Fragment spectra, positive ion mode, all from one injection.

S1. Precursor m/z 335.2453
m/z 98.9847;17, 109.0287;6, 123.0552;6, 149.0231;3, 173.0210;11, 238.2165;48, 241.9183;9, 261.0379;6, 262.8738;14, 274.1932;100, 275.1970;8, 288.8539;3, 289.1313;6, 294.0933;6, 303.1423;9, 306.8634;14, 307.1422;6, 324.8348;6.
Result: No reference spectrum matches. Formula: undetermined. Small ions: 123.0552 C6H7N2O+, 109.0287 C6H5O2+. tR 6.0 min.

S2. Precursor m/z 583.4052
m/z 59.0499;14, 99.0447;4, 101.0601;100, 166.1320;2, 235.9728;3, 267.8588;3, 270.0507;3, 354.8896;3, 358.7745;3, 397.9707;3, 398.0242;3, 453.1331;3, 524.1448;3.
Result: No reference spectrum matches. Candidate ion formulas, none certain: C29H59O11+ (score 0.23, explains 37%). Small ions: 101.0601 C5H9O2+. tR 6.1 min.

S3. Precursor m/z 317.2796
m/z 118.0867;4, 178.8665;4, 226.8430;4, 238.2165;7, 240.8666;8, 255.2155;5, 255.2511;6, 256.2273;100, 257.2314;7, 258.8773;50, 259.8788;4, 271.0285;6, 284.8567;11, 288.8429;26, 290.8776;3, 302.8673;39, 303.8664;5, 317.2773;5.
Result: Ion formula probably C17H37N2O3+. Much of the strong signal is not assigned to this ion. tR 6.1 min.

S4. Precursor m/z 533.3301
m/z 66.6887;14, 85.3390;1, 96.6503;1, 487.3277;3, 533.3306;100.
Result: Ion formula probably C25H50NaO10+. This ion alone may not settle the call. tR 6.2 min.

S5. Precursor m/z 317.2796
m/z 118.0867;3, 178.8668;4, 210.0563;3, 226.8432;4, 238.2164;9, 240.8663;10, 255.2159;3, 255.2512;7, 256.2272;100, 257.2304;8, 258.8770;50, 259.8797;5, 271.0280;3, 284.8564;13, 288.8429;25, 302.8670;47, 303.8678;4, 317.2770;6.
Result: Ion formula probably C17H37N2O3+. Much of the strong signal is not assigned to this ion. tR 6.8 min.

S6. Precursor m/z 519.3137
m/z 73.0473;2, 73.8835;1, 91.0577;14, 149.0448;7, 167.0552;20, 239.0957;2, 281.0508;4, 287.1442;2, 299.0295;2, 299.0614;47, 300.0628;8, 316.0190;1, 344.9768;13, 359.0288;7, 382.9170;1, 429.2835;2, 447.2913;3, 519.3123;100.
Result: Likely siloxane background ion. tR 6.8 min.

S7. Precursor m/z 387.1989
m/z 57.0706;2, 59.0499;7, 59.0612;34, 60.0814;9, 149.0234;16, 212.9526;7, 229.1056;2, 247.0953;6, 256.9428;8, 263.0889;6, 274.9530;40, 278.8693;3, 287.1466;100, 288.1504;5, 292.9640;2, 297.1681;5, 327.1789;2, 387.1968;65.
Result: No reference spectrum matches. Formula: undetermined. Small ions: 149.0234 C8H5O3+, 60.0814 C3H10N+. tR 7.0 min.

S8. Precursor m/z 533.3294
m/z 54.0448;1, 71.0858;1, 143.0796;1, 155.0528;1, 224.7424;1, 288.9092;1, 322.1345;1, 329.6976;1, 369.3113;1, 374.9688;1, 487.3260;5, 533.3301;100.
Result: Ion formula probably C25H50NaO10+. This ion alone may not settle the call. tR 7.1 min.

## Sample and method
Organism: Bathymodiolus brooksi
Instrument: Q Exactive
Preparation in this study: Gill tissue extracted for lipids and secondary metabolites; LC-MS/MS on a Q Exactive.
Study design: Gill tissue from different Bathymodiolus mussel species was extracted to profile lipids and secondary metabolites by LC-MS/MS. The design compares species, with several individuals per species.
Sample metadata: material: gill tissue
Dataset: Bathymodiolus comp
Accession: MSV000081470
